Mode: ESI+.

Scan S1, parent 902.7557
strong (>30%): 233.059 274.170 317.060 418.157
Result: Best ion formula, uncertain: C52H105NO8P+. Elutes at 29.1 min. CE 55.

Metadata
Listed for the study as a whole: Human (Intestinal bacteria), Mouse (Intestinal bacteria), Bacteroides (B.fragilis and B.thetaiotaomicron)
Instrument: Thermo Q-Exactive HF
Preparation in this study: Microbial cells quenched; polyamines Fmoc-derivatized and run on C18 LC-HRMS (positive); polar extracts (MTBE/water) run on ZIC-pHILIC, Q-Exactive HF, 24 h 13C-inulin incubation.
Time: 24 h
Treatment: 13C-labelled inulin tracer
Material: microbial cells
Method: Fmoc-derivatization-LC-HRMS
This injection: sample source: Human feces
Study: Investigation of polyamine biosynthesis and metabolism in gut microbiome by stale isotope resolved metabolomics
